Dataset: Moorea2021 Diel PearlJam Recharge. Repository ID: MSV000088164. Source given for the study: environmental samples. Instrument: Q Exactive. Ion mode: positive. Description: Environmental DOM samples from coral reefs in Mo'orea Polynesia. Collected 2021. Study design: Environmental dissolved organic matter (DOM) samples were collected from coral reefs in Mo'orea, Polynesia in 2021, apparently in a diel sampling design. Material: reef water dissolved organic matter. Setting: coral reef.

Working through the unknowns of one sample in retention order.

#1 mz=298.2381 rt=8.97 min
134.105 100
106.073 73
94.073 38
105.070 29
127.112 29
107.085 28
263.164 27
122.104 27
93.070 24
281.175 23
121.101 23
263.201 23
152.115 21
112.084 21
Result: Best ion formula, uncertain: C17H32NO3+.

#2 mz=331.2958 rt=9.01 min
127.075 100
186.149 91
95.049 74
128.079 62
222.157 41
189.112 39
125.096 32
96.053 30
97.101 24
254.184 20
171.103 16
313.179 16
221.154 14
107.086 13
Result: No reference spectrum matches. Candidate ion formulas, none certain: C18H39N2O3+ (score 0.09, explains 59%). By mass alone: 127.075 C7H11O2+, 125.096 C8H13O+, 107.086 C8H11+, 97.101 C7H13+, 95.049 C6H7O+.

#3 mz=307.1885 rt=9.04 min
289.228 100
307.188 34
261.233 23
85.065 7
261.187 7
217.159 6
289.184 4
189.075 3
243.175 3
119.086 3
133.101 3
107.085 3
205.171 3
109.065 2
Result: Ion formula C16H28NaO4+; adduct and structure open. This ion alone may not settle the call. Some main peaks are unassigned, so the spectrum may be mixed.

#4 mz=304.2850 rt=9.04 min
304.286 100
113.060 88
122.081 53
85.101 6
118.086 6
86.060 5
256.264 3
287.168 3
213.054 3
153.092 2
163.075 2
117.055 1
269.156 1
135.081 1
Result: Best ion formula, uncertain: C17H38NO3+.
Peaks:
m/z 304.286 precursor
m/z 122.081 C4H12NO3+
m/z 118.086 C5H12NO2+
m/z 113.060 C6H9O2+
m/z 86.060 C4H8NO+
m/z 85.101 C6H13+
Chance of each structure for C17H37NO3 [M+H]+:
0.44 N,N-bis(2-hydroxyethyl)tridecan-1-amine oxide, CCCCCCCCCCCCC[N+]([O-])(CCO)CCO
0.56 none of these

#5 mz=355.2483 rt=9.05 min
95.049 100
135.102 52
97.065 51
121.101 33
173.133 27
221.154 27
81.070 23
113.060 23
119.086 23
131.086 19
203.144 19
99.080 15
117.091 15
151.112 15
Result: Ion C20H35O5+, likely [M+H]+ of C20H34O5; structure open.
Peaks:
m/z 221.154 C14H21O2+
m/z 173.133 C13H17+
m/z 151.112 C10H15O+
m/z 135.102 C6H15O3+
m/z 131.086 C10H11+
m/z 121.101 C9H13+
m/z 119.086 C9H11+
m/z 117.091 C6H13O2+
m/z 113.060 C6H9O2+
m/z 99.080 C6H11O+
m/z 97.065 C6H9O+
m/z 95.049 C6H7O+
m/z 81.070 C6H9+

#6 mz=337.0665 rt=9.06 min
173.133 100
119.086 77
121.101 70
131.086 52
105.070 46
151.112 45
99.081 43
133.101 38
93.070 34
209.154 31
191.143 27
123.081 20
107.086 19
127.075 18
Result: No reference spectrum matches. Formula: undetermined. By mass alone: 133.101 C10H13+, 131.086 C10H11+, 127.075 C7H11O2+, 123.081 C8H11O+, 121.101 C9H13+, 119.086 C9H11+, 107.086 C8H11+, 105.070 C8H9+, 99.081 C6H11O+, 93.070 C7H9+.

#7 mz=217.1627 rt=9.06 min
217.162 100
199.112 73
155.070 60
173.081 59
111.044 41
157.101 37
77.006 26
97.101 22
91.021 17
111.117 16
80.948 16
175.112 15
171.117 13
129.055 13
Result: Best ion formula, uncertain: C12H25OS+. This spectrum alone may not be enough to confirm it.

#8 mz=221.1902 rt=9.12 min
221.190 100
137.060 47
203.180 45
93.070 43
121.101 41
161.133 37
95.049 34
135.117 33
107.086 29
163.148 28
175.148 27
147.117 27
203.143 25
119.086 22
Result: Ion C15H25O+, likely [M+H]+ of C15H24O; structure open.
Peaks:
m/z 221.190 precursor
m/z 203.180 C15H23+ (loss of H2O)
m/z 175.148 C13H19+ (loss of C2H6O)
m/z 163.148 C12H19+ (loss of C3H6O)
m/z 161.133 C12H17+ (loss of C3H8O)
m/z 147.117 C11H15+ (loss of C4H10O)
m/z 135.117 C10H15+ (loss of C5H10O)
m/z 121.101 C9H13+
m/z 119.086 C9H11+
m/z 107.086 C8H11+
m/z 95.049 C6H7O+
m/z 93.070 C7H9+

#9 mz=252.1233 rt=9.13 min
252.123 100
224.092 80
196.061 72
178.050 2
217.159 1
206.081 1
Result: [M+H]+ of C13H17NO4, probably CCOC(=O)c1cc(C(=O)OCC)c(C)nc1C. Likely class: Pyridines and derivatives.
Peaks:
m/z 252.123 precursor
m/z 224.092 C11H14NO4+ (loss of C2H4)
m/z 196.061 C9H10NO4+ (loss of C4H8)
Chance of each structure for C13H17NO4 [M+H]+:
0.73 CCOC(=O)c1cc(C(=O)OCC)c(C)nc1C
0.08 diethyl 2-ethylpyridine-3,5-dicarboxylate, CCOC(=O)c1cnc(CC)c(C(=O)OCC)c1
0.19 none of these

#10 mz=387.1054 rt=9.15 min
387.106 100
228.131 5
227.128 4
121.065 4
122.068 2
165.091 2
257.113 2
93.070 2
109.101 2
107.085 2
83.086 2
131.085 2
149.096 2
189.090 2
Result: Best ion formula, uncertain: C18H20NaO8+. This scan alone may not settle the call.

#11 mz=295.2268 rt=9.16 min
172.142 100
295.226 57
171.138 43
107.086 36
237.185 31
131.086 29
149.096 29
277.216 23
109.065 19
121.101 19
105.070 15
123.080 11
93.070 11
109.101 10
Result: Ion formula C18H31O3+; adduct and structure open.
Peaks:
m/z 295.226 precursor
m/z 277.216 C18H29O2+ (loss of H2O)
m/z 237.185 C15H25O2+ (loss of C3H6O)
m/z 171.138 C10H19O2+
m/z 149.096 C10H13O+
m/z 131.086 C10H11+
m/z 123.080 C8H11O+
m/z 121.101 C9H13+
m/z 109.101 C8H13+
m/z 109.065 C7H9O+
m/z 107.086 C8H11+
m/z 105.070 C8H9+
m/z 93.070 C7H9+

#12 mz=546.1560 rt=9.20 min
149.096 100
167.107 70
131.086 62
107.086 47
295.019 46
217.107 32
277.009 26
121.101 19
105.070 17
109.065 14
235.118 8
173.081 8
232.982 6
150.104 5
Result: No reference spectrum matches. Candidate ion formulas, none certain: C17H34NNaO15P+ (score 0.13, explains 100%); C21H28N3O14+ (score 0.09, explains 97%). By mass alone: 173.081 C8H13O4+, 149.096 C10H13O+, 131.086 C10H11+, 121.101 C9H13+, 109.065 C7H9O+, 107.086 C8H11+, 105.070 C8H9+.

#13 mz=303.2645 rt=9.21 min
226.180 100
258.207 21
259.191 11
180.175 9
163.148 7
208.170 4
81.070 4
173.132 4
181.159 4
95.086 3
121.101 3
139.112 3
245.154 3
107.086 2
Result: Best ion formula, uncertain: C16H35N2O3+.
Peaks:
m/z 258.207 C14H28NO3+ (loss of C2H7N)
m/z 226.180 C13H24NO2+ (loss of C3H11NO)
m/z 208.170 C13H22NO+ (loss of C3H13NO2)
m/z 163.148 C12H19+
m/z 81.070 C6H9+

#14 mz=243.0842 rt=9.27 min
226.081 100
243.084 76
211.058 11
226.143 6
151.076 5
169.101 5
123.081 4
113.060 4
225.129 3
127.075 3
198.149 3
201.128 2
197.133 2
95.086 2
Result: Ion C15H15OS+, likely [M+H]+ of C15H14OS; structure open.
Peaks:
m/z 243.084 precursor
m/z 226.081 C15H14S+•
m/z 211.058 C14H11S+ (loss of CH4O)
m/z 169.101 C13H13+ (loss of C2H2OS)
m/z 123.081 C8H11O+
Chance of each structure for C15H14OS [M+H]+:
0.10 9,9-dimethylthioxanthene 10-oxide, CC1(C)c2ccccc2S(=O)c2ccccc21
0.07 2,7-dimethyl-9H-thioxanthene 10-oxide, Cc1ccc2c(c1)Cc1cc(C)ccc1S2=O
0.04 2-ethyl-8-methyldibenzothiophene 5-oxide, CCc1ccc2c(c1)-c1cc(C)ccc1S2=O
0.04 1,2-dimethyl-9H-thioxanthene 10-oxide, Cc1ccc2c(c1C)Cc1ccccc1S2=O
0.75 none of these

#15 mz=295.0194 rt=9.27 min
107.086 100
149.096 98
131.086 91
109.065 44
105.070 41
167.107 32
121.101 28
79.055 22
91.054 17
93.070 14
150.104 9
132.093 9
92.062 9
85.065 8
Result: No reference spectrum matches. Formula: undetermined. By mass alone: 93.070 C7H9+, 91.054 C7H7+, 85.065 C5H9O+, 79.055 C6H7+. Often a marker: 91.054 (benzyl or tropylium); isomers are possible.
